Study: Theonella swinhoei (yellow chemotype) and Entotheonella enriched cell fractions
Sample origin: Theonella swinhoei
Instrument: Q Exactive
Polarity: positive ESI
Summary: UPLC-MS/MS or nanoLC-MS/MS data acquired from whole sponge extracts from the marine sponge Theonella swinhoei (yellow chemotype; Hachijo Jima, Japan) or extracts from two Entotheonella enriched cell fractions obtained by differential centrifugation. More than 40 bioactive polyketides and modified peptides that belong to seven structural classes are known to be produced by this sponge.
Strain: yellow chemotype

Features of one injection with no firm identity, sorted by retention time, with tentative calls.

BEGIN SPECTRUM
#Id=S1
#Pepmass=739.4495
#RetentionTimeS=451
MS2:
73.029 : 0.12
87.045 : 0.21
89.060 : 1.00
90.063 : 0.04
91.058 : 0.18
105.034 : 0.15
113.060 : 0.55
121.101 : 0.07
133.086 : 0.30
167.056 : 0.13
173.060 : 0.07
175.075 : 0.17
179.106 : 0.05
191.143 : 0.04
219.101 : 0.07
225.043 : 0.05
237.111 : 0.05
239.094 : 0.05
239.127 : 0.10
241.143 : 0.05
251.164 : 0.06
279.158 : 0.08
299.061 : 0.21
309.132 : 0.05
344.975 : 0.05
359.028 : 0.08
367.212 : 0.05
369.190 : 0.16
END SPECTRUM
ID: Small ions: 89.060 C4H9O2+, 87.045 C4H7O2+, 73.029 C3H5O2+. Possible markers: 89.060 (polyethylene glycol unit).

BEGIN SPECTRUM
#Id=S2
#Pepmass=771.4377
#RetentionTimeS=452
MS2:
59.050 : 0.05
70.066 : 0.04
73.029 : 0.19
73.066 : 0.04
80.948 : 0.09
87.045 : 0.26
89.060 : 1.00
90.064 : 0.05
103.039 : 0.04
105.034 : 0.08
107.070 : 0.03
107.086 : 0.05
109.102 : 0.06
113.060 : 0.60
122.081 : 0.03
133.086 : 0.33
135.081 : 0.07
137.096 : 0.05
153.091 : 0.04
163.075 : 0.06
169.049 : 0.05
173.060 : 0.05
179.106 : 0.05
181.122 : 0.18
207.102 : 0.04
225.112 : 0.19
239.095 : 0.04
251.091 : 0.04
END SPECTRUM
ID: Small ions: 109.102 C8H13+, 89.060 C4H9O2+, 87.045 C4H7O2+, 73.029 C3H5O2+, 59.050 C3H7O+. Possible markers: 89.060 (polyethylene glycol unit).

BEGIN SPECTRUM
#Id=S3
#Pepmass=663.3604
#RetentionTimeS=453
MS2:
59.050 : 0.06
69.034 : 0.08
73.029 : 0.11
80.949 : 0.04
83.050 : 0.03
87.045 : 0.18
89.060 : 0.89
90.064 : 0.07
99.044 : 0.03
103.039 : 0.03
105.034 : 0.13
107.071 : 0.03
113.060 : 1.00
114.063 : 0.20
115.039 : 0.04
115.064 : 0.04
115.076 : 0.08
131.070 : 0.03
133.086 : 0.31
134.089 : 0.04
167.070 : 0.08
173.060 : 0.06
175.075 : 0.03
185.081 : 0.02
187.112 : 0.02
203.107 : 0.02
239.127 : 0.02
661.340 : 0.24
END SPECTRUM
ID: Small ions: 89.060 C4H9O2+, 87.045 C4H7O2+, 73.029 C3H5O2+, 59.050 C3H7O+. Possible markers: 89.060 (polyethylene glycol unit). Candidate ion formulas, none certain: C32H55O14+ (score 0.18, explains 82%).

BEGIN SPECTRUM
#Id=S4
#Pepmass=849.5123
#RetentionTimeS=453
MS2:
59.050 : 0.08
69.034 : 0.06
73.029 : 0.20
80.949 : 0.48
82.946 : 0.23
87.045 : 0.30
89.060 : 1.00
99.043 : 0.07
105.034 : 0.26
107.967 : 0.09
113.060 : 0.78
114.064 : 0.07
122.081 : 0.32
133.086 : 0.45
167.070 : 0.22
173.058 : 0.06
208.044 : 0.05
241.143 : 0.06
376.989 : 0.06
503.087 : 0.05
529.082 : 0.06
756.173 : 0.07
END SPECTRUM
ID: Tentative composition C38H77N2O18+. This ion alone may not settle the call. (p = 0.69).
Assigned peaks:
208.044: C6H10NO7+
167.070: C9H11O3+
122.081: C4H12NO3+
113.060: C6H9O2+
105.034: C7H5O+
89.060: C4H9O2+
87.045: C4H7O2+
73.029: C3H5O2+
69.034: C4H5O+
59.050: C3H7O+

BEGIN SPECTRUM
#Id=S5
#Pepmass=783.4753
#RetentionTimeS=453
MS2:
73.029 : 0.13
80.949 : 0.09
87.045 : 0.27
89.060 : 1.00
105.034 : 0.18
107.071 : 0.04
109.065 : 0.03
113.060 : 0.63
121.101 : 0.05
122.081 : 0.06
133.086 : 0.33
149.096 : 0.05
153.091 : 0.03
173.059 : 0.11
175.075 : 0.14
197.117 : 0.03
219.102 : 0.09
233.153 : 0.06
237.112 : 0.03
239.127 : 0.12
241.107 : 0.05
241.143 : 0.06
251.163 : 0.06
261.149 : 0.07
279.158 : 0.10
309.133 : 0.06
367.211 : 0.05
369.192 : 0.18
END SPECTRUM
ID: Small ions: 122.081 C4H12NO3+, 89.060 C4H9O2+, 87.045 C4H7O2+, 73.029 C3H5O2+. Possible markers: 89.060 (polyethylene glycol unit).

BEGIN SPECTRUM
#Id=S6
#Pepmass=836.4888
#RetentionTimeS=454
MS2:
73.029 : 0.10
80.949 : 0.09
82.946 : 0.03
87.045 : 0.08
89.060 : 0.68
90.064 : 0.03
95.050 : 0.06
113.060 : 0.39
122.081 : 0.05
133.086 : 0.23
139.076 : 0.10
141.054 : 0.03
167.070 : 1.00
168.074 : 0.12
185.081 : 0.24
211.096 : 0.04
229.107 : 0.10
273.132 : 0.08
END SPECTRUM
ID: Small ions: 122.081 C4H12NO3+, 89.060 C4H9O2+, 87.045 C4H7O2+, 73.029 C3H5O2+. Possible markers: 89.060 (polyethylene glycol unit).

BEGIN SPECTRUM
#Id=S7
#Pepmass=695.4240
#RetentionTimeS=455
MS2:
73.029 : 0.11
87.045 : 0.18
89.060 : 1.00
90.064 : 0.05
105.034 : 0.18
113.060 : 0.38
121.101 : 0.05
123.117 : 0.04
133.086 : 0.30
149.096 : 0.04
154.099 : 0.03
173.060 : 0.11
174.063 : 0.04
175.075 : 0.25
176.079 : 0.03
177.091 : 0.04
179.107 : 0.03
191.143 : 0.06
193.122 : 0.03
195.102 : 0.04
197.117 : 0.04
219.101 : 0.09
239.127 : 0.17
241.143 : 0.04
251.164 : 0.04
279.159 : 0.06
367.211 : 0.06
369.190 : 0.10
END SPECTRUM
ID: Small ions: 89.060 C4H9O2+, 87.045 C4H7O2+, 73.029 C3H5O2+. Possible markers: 89.060 (polyethylene glycol unit). Candidate ion formulas, none certain: C34H63O14+ (score 0.09, explains 97%).

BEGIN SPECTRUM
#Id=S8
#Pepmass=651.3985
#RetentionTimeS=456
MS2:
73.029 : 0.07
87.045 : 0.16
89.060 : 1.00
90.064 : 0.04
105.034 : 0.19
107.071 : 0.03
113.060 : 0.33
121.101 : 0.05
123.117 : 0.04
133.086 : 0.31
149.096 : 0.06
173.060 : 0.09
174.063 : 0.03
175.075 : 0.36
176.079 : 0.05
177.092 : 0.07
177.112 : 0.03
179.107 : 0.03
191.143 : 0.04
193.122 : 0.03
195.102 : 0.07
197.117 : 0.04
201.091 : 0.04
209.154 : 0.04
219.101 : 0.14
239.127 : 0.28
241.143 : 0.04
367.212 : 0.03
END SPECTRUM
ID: Small ions: 89.060 C4H9O2+, 87.045 C4H7O2+, 73.029 C3H5O2+. Possible markers: 89.060 (polyethylene glycol unit). Candidate ion formulas, none certain: C32H59O13+ (score 0.10, explains 97%).

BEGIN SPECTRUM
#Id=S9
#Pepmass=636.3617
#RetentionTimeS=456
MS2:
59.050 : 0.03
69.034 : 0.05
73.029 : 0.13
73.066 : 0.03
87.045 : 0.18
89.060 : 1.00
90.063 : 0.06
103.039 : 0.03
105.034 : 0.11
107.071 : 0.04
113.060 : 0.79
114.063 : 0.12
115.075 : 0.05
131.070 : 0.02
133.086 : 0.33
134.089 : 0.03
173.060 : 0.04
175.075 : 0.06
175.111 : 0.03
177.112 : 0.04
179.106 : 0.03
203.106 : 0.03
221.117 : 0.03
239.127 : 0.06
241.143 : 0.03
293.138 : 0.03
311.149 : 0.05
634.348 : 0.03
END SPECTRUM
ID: Small ions: 89.060 C4H9O2+, 87.045 C4H7O2+, 73.029 C3H5O2+. Possible markers: 89.060 (polyethylene glycol unit). Candidate ion formulas, none certain: C30H54NO13+ (score 0.22, explains 91%).

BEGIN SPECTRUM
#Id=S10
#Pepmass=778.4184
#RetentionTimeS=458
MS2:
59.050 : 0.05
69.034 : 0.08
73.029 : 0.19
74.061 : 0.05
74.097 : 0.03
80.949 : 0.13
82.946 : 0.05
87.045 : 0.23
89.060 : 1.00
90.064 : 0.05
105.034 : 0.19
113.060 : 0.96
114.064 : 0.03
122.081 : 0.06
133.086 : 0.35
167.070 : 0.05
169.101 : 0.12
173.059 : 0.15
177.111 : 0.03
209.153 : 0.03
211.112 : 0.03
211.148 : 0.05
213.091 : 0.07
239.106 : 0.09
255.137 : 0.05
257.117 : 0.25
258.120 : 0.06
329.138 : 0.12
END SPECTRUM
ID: Small ions: 122.081 C4H12NO3+, 89.060 C4H9O2+, 87.045 C4H7O2+, 73.029 C3H5O2+. Possible markers: 89.060 (polyethylene glycol unit).

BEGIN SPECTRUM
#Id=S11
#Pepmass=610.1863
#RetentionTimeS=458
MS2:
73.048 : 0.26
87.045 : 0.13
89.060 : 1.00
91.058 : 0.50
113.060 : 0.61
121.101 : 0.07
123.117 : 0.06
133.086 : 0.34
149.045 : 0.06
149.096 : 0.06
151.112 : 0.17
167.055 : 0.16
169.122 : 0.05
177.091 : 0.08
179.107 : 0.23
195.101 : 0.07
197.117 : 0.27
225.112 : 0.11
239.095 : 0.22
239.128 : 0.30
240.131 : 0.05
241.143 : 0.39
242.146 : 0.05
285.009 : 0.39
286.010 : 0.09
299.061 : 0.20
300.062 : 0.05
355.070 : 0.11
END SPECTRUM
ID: Likely siloxane background ion. A better scan would help confirm this. (p = 0.93)

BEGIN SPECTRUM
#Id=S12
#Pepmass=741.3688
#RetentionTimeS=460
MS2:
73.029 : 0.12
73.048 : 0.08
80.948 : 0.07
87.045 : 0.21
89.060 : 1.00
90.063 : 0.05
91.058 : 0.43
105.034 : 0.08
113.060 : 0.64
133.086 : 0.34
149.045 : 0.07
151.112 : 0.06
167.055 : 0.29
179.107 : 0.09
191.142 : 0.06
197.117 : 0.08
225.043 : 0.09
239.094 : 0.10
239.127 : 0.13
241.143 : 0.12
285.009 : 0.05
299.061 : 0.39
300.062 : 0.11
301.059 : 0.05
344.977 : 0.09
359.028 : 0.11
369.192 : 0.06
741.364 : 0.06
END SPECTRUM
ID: Small ions: 89.060 C4H9O2+, 87.045 C4H7O2+, 73.029 C3H5O2+. Possible markers: 89.060 (polyethylene glycol unit).

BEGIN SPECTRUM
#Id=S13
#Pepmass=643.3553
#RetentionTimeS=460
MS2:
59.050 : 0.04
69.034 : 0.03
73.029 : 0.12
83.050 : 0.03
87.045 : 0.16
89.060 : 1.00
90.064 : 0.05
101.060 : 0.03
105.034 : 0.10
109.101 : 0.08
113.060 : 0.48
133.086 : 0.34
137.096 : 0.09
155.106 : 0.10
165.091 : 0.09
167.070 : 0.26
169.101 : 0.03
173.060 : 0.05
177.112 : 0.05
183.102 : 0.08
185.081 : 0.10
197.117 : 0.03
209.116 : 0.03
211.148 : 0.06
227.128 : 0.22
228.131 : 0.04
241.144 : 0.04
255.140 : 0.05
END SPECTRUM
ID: Small ions: 89.060 C4H9O2+, 87.045 C4H7O2+, 73.029 C3H5O2+. Possible markers: 89.060 (polyethylene glycol unit). Candidate ion formulas, none certain: C29H55O15+ (score 0.20, explains 97%).

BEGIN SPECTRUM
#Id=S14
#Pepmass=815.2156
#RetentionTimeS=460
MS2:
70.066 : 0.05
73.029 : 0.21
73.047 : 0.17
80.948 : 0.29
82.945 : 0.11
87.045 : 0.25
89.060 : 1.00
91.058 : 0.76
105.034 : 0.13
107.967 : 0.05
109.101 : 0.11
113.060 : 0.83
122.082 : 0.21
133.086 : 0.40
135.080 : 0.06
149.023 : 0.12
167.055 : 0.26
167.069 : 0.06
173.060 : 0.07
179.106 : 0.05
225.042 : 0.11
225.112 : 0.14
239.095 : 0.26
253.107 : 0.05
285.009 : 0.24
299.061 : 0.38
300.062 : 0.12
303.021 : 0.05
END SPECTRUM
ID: Small ions: 122.082 C4H12NO3+, 89.060 C4H9O2+, 87.045 C4H7O2+, 73.029 C3H5O2+, 70.066 C4H8N+. Possible markers: 89.060 (polyethylene glycol unit).

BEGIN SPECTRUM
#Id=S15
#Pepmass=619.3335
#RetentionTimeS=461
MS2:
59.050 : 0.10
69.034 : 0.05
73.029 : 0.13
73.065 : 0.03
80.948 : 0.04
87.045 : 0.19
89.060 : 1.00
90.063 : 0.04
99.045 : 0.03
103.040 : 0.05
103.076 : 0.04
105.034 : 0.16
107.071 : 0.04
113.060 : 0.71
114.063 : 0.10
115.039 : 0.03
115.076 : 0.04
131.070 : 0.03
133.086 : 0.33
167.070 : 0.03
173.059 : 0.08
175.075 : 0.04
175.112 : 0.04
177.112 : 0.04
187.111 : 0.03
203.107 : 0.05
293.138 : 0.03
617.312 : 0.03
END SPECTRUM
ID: Small ions: 89.060 C4H9O2+, 87.045 C4H7O2+, 73.029 C3H5O2+, 59.050 C3H7O+. Possible markers: 89.060 (polyethylene glycol unit). Candidate ion formulas, none certain: C30H51O13+ (score 0.17, explains 89%).

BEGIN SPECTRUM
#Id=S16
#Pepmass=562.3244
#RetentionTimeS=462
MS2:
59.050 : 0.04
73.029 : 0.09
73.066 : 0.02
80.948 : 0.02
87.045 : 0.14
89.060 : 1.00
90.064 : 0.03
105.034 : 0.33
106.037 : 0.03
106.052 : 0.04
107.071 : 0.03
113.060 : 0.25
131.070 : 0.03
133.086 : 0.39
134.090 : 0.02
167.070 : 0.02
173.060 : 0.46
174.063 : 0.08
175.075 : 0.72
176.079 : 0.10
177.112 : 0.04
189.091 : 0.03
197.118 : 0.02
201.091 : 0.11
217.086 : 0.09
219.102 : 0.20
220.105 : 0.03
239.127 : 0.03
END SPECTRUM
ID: Small ions: 89.060 C4H9O2+, 87.045 C4H7O2+, 73.029 C3H5O2+. Possible markers: 89.060 (polyethylene glycol unit).

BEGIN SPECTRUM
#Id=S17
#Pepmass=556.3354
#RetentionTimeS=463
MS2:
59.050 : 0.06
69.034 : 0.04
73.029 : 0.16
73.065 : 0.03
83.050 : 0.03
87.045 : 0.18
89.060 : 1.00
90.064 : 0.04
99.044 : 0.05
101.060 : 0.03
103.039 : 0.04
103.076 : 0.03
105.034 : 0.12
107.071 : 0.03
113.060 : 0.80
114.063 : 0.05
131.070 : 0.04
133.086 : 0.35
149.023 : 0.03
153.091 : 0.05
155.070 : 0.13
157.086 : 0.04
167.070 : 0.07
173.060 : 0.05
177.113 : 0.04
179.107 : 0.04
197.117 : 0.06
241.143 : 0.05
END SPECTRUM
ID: Small ions: 89.060 C4H9O2+, 87.045 C4H7O2+, 73.029 C3H5O2+, 59.050 C3H7O+. Possible markers: 89.060 (polyethylene glycol unit). Candidate ion formulas, none certain: C25H50NO12+ (score 0.24, explains 94%).

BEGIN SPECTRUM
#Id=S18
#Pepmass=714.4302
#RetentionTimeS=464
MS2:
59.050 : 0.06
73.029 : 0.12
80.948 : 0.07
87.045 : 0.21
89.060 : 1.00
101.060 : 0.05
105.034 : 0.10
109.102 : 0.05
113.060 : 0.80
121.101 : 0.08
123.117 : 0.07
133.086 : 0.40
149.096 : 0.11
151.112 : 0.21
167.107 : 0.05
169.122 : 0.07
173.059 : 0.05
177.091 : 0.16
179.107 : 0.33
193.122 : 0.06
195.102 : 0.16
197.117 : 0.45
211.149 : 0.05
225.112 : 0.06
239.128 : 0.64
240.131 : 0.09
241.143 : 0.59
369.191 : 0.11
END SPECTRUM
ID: Small ions: 89.060 C4H9O2+, 87.045 C4H7O2+, 73.029 C3H5O2+, 59.050 C3H7O+. Possible markers: 89.060 (polyethylene glycol unit).

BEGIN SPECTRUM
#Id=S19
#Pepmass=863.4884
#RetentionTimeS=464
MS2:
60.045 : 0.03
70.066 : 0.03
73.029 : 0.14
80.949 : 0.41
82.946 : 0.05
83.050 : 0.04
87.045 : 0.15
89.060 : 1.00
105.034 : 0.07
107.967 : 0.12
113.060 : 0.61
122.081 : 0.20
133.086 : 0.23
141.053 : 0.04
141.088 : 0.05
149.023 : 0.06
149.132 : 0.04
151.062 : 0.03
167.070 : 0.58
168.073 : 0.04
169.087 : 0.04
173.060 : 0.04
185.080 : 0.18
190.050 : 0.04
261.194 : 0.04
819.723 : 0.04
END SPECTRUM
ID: Small ions: 122.081 C4H12NO3+, 89.060 C4H9O2+, 87.045 C4H7O2+, 73.029 C3H5O2+. Possible markers: 89.060 (polyethylene glycol unit).
